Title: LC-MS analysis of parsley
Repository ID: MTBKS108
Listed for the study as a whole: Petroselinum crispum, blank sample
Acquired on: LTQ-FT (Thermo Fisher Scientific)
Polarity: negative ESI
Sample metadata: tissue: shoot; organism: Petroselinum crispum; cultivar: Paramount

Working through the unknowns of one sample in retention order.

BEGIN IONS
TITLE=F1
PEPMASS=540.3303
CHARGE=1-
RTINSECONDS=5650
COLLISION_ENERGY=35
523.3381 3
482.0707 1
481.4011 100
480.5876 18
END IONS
Best ion formula, uncertain: C25H51NO9P-. Some main peaks are unassigned, so the spectrum may be mixed.

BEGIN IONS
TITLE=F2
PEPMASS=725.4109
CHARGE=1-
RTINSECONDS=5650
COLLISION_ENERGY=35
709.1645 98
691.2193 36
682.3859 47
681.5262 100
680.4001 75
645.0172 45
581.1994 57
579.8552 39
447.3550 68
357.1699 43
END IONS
Best ion formula, uncertain: C38H61O13-. Some main peaks are unassigned, so the spectrum may be mixed.

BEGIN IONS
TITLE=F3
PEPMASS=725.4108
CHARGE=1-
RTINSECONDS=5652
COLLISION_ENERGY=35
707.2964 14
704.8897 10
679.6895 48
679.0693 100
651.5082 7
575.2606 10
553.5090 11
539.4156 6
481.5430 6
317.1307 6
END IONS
Best ion formula, uncertain: C38H61O13-. Some main peaks are unassigned, so the spectrum may be mixed.

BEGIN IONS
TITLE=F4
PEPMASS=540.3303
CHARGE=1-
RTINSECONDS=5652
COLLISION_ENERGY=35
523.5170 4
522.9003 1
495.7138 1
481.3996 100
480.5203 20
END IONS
Best ion formula, uncertain: C25H51NO9P-. Some main peaks are unassigned, so the spectrum may be mixed.

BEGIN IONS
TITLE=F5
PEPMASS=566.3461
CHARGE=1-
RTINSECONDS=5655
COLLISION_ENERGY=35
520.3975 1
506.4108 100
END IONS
Best ion formula, uncertain: C27H53NO9P-. A better scan would help confirm this. Some main peaks are unassigned, so the spectrum may be mixed.

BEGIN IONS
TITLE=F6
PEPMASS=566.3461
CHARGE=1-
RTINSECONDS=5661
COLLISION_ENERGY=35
522.4240 2
506.9986 2
506.2902 100 C24H45NO8P- (loss of C3H8O)
281.3440 3
END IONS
Best ion formula, uncertain: C27H53NO9P-. A better scan would help confirm this.

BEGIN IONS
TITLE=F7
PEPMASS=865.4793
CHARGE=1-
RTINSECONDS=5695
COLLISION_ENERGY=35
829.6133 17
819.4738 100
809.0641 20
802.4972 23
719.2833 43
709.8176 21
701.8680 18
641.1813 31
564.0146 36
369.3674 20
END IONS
Best ion formula, uncertain: C42H73O18-. Some main peaks are unassigned, so the spectrum may be mixed.

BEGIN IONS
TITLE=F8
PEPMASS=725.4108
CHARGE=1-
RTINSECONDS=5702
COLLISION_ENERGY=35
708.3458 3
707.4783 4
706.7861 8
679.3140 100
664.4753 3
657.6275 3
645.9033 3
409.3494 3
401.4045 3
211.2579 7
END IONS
Best ion formula, uncertain: C38H61O13-. Some main peaks are unassigned, so the spectrum may be mixed.

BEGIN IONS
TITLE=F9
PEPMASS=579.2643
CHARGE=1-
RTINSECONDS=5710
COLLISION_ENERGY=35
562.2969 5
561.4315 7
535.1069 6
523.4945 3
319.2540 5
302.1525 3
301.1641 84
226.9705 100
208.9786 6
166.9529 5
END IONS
Ranked ion formulas (unconfirmed): C24H44N4O8PS- (66% of fragment height).

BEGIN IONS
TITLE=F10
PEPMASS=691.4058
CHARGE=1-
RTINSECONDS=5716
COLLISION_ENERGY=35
674.3270 9
672.9176 21
655.7441 12
644.8709 9
459.1872 100 C21H31O11-
441.2811 18
253.2989 17
249.2233 65 C17H29O-
223.2031 64
205.1221 10
END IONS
Best ion formula, uncertain: C38H59O11-.

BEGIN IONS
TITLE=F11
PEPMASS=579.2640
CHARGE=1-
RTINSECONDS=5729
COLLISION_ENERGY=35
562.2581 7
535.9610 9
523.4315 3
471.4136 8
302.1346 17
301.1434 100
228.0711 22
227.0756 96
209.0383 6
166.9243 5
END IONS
Ranked ion formulas (unconfirmed): C24H44N4O8PS- (68% of fragment height).

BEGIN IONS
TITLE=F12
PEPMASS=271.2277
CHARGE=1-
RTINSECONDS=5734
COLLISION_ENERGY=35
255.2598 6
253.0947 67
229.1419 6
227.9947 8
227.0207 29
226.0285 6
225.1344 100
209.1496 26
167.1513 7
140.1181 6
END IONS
Best ion formula, uncertain: C16H31O3-. Some main peaks are unassigned, so the spectrum may be mixed.

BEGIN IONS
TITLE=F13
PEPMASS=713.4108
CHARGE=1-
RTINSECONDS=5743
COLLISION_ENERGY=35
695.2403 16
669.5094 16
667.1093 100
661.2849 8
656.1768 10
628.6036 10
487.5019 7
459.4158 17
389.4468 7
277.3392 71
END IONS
Best ion formula, uncertain: C37H61O13-. Some main peaks are unassigned, so the spectrum may be mixed.

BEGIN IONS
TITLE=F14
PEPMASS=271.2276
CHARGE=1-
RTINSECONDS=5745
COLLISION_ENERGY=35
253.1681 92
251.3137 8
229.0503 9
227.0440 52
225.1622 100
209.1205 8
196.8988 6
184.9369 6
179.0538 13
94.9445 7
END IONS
Best ion formula, uncertain: C16H31O3-. Some main peaks are unassigned, so the spectrum may be mixed.

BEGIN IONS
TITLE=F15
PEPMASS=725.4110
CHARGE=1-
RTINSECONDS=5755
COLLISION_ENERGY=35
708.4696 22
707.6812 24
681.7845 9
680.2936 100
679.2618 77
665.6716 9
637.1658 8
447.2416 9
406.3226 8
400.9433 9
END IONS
Best ion formula, uncertain: C38H61O13-. Some main peaks are unassigned, so the spectrum may be mixed.

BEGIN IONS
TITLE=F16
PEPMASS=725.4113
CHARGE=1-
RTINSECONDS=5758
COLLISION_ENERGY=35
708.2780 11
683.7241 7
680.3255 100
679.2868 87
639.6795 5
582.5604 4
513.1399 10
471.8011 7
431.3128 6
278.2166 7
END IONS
Best ion formula, uncertain: C38H61O13-. Some main peaks are unassigned, so the spectrum may be mixed.

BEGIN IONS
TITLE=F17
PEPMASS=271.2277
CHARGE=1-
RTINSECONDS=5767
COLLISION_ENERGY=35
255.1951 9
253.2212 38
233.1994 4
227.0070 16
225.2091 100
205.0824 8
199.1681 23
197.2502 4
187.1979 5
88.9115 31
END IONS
Best ion formula, uncertain: C16H31O3-. Some main peaks are unassigned, so the spectrum may be mixed.

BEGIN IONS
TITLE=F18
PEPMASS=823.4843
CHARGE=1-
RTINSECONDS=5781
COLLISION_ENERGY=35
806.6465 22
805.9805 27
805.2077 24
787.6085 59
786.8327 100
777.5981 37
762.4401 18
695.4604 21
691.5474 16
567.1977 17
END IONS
Best ion formula, uncertain: C44H71O14-. Some main peaks are unassigned, so the spectrum may be mixed.

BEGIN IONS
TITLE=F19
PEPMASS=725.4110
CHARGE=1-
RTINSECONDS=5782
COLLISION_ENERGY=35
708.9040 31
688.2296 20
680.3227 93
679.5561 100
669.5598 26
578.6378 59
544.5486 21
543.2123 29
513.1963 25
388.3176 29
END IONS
Best ion formula, uncertain: C38H61O13-. Some main peaks are unassigned, so the spectrum may be mixed.

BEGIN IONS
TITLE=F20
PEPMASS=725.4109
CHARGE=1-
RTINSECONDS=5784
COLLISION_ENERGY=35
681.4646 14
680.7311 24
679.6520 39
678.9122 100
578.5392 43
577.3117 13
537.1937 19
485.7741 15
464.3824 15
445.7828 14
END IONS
Best ion formula, uncertain: C38H61O13-. Some main peaks are unassigned, so the spectrum may be mixed.

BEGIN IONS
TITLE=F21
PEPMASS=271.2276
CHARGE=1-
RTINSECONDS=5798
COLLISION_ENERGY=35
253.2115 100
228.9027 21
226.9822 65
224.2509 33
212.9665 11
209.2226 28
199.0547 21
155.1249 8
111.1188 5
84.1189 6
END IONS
Best ion formula, uncertain: C16H31O3-. Some main peaks are unassigned, so the spectrum may be mixed.

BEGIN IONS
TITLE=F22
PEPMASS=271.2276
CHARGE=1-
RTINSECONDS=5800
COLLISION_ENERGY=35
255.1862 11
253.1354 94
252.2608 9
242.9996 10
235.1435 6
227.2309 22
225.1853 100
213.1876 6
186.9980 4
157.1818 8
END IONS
Best ion formula, uncertain: C16H31O3-. Some main peaks are unassigned, so the spectrum may be mixed.

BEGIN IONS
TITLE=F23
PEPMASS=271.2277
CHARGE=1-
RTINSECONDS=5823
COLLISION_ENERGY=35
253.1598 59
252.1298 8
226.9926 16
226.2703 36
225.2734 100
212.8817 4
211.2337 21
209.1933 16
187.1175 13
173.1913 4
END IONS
Best ion formula, uncertain: C16H31O3-. A better scan would help confirm this. Some main peaks are unassigned, so the spectrum may be mixed.

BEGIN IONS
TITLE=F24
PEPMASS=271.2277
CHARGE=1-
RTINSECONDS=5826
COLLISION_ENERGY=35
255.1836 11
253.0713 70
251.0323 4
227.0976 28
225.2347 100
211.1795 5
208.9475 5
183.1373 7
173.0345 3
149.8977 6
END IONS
Best ion formula, uncertain: C16H31O3-. A better scan would help confirm this. Some main peaks are unassigned, so the spectrum may be mixed.

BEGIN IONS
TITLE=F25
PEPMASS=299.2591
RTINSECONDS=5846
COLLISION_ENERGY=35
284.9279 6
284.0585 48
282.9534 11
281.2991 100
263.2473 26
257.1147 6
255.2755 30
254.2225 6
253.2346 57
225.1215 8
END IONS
Best ion formula, uncertain: C18H35O3-. Some main peaks are unassigned, so the spectrum may be mixed.

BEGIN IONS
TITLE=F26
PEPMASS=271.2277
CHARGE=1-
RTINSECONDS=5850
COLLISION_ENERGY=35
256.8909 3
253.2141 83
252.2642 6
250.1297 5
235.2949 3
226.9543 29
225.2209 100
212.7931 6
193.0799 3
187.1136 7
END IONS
Best ion formula, uncertain: C16H31O3-.

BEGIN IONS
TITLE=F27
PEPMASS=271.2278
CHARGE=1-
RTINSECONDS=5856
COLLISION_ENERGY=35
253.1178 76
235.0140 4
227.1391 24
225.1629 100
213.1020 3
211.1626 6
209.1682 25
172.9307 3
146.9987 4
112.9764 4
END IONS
Best ion formula, uncertain: C16H31O3-. Some main peaks are unassigned, so the spectrum may be mixed.

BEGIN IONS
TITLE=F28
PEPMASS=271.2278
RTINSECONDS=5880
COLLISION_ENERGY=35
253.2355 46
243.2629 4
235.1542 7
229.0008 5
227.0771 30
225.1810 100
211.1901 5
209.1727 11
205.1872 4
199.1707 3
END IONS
Best ion formula, uncertain: C16H31O3-. Some main peaks are unassigned, so the spectrum may be mixed.

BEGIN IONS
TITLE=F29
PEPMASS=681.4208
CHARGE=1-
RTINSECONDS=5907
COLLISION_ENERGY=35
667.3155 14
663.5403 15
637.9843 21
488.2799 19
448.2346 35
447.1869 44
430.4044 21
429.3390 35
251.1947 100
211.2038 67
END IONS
Best ion formula, uncertain: C37H61O11-. Some main peaks are unassigned, so the spectrum may be mixed.

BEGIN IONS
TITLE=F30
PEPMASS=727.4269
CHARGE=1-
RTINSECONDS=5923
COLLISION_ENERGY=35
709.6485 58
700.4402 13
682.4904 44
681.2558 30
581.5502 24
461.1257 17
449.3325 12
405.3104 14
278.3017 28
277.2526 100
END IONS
Best ion formula, uncertain: C38H63O13-. Some main peaks are unassigned, so the spectrum may be mixed.
